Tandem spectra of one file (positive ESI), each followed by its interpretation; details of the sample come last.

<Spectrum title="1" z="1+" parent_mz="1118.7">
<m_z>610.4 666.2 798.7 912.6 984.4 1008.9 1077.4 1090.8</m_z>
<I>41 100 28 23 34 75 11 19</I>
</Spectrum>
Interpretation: Ion formula probably C60H96N9O11+. This ion alone may not settle the call. Observed at 2350 s. CE 35.

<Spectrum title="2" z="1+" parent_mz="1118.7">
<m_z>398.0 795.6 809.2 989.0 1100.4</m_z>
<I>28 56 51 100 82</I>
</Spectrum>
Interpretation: Ion formula probably C60H96N9O11+. This ion alone may not settle the call. Observed at 2346 s. CE 35.

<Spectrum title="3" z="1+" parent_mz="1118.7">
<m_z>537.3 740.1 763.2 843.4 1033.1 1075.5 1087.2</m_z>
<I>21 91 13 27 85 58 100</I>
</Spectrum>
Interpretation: Ion formula probably C60H96N9O11+. This ion alone may not settle the call. Observed at 2366 s. CE 35.

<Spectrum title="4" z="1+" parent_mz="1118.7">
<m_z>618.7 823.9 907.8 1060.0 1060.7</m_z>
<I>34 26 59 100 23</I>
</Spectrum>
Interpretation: Ion formula probably C60H96N9O11+. This ion alone may not settle the call. Observed at 2338 s. CE 35.

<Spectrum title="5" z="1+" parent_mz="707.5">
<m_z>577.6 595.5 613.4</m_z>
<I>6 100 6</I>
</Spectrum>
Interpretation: Ion formula probably C38H69NaO8P+. This ion alone may not settle the call. Observed at 2372 s. CE 35.

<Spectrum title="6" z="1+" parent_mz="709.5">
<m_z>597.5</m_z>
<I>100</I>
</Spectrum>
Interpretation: Ion formula probably C40H70O8P+. (p = 0.55). Observed at 2346 s. CE 35.
Ranked candidates for C40H69O8P [M+H]+: CCC=CCC=CCC=CCCCCCCCCCC(=O)OC(COC(=O)CCCCCCCC=CCC=CCCC)COP(=O)(O)OC 16% | CCC=CCC=CCC=CCC=CCCCCCCCCC(=O)OC(COC(=O)CCCCCCCC=CCCCC)COP(=O)(O)OC 7% | CCC=CCC=CCC=CCC=CCCCCCCC(=O)OC(COC(=O)CCCCCCCC=CCCCCCC)COP(=O)(O)OC 6% | CCC=CCC=CCC=CCCCCCC(=O)OC(COC(=O)CCCCCCCCCC=CCC=CCCCCC)COP(=O)(O)OC 6% | CCC=CCC=CCC=CCCCCCCCC(=O)OC(COC(=O)CCCCCCCC=CCC=CCCCCC)COP(=O)(O)OC 5% | something else 60%

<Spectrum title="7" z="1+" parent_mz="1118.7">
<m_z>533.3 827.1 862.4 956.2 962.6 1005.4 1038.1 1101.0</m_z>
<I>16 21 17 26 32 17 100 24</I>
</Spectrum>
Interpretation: Ion formula probably C60H96N9O11+. This ion alone may not settle the call. Observed at 2370 s. CE 35.

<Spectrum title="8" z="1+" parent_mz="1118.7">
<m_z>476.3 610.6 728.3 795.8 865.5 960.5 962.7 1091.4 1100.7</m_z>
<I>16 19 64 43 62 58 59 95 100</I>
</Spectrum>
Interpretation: Ion formula probably C60H96N9O11+. This ion alone may not settle the call. Observed at 2344 s. CE 35.

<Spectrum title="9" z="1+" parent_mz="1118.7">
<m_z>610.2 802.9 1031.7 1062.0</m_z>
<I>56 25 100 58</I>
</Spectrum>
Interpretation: Ion formula probably C60H96N9O11+. This ion alone may not settle the call. Observed at 2352 s. CE 35.

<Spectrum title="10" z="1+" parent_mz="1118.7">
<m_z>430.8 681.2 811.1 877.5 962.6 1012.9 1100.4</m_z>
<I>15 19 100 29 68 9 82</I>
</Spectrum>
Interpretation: Ion formula probably C60H96N9O11+. This ion alone may not settle the call. Observed at 2335 s. CE 35.

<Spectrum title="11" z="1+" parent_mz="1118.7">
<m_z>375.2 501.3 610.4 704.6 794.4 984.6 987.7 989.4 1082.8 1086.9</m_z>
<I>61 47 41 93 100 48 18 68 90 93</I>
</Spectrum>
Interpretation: Ion formula probably C60H96N9O11+. This ion alone may not settle the call. (p = 0.65). Observed at 2364 s. CE 35.

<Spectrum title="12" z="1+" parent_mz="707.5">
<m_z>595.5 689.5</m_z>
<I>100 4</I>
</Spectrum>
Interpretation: Ion formula probably C38H69NaO8P+. This ion alone may not settle the call. Observed at 2366 s. CE 35.

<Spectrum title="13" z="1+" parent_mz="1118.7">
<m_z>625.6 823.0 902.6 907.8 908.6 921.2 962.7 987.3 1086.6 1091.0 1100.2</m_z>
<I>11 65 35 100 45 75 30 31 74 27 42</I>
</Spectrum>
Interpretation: Ion formula probably C60H96N9O11+. This ion alone may not settle the call. Observed at 2356 s. CE 35.

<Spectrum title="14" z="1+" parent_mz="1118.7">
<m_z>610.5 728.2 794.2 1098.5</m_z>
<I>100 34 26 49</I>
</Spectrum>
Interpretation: Ion formula probably C60H96N9O11+. This ion alone may not settle the call. Observed at 2342 s. CE 35.

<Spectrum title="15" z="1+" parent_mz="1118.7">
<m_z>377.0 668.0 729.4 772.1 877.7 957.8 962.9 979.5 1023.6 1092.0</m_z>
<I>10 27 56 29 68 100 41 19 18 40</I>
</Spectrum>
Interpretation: Ion formula probably C60H96N9O11+. This ion alone may not settle the call. Observed at 2360 s. CE 35.

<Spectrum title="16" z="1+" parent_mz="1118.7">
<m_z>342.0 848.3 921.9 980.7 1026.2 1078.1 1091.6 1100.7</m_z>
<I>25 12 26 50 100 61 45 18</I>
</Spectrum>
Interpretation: Ion formula probably C60H96N9O11+. This ion alone may not settle the call. Observed at 2340 s. CE 35.

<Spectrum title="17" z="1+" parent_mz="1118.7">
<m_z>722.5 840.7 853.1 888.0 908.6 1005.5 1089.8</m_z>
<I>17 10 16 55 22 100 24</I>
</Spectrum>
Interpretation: Ion formula probably C60H96N9O11+. This ion alone may not settle the call. Observed at 2368 s. CE 35.

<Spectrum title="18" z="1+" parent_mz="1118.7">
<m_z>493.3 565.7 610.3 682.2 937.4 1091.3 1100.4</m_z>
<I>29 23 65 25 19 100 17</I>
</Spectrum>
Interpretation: Ion formula probably C60H96N9O11+. This ion alone may not settle the call. Observed at 2334 s. CE 35.

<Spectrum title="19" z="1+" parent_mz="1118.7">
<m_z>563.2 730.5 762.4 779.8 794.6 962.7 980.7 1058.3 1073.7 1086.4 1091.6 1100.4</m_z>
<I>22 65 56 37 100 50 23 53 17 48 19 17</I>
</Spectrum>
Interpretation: Ion formula probably C60H96N9O11+. This ion alone may not settle the call. (p = 0.82). Observed at 2358 s. CE 35.

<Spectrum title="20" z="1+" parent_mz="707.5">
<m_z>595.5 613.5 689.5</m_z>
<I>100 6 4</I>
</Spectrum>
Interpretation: Ion formula probably C38H69NaO8P+. This ion alone may not settle the call. Observed at 2364 s. CE 35.

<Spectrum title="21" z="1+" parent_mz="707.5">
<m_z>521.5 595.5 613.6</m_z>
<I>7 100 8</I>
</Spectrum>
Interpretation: Ion formula probably C38H69NaO8P+. This ion alone may not settle the call. Observed at 2370 s. CE 35.

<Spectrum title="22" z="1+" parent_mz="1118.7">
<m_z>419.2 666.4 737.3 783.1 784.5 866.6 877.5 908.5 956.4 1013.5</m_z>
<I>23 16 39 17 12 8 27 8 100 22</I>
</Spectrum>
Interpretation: Ion formula probably C60H96N9O11+. This ion alone may not settle the call. Observed at 2378 s. CE 35.

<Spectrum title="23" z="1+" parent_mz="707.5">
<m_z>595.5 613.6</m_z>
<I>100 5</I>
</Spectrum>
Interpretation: Ion formula probably C38H69NaO8P+. This ion alone may not settle the call. Observed at 2362 s. CE 35.

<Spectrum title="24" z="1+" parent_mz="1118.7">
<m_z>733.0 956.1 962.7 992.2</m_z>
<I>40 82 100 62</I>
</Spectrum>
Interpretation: Ion formula probably C60H96N9O11+. This ion alone may not settle the call. Observed at 2374 s. CE 35.

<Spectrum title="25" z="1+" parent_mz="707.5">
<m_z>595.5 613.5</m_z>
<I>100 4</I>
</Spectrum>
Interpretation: A weak lead: PA 35:3, C38H69O8P, [M+Na]+. This ion alone may not settle the call. (p = 0.59). Observed at 2376 s. CE 35.

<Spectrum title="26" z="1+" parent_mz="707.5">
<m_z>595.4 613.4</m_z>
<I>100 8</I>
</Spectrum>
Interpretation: A weak lead: PA 35:3, C38H69O8P, [M+Na]+. This ion alone may not settle the call. (p = 0.65). Observed at 2374 s. CE 35.

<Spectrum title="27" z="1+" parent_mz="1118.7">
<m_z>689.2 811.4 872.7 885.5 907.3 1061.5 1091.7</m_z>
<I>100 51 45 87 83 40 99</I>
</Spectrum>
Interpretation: Ion formula probably C60H96N9O11+. This ion alone may not settle the call. Observed at 2348 s. CE 35.

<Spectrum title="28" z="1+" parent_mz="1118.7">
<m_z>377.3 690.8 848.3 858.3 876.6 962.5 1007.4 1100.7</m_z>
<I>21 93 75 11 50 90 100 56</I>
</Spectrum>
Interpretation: Ion formula probably C60H96N9O11+. This ion alone may not settle the call. Observed at 2354 s. CE 35.

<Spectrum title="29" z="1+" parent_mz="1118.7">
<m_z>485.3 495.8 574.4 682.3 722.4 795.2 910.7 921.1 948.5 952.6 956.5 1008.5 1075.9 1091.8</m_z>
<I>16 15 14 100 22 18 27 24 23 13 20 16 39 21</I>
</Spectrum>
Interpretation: Ion formula probably C60H96N9O11+. This ion alone may not settle the call. Observed at 2376 s. CE 35.

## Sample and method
Study organism: Brassica oleracea var. capitata
Acquired on: LTQ-FT (Thermo Fisher Scientific)
Run details: organism: Brassica oleracea var. capitata; tissue: leaf; cultivar: Kinkei201gou
Dataset: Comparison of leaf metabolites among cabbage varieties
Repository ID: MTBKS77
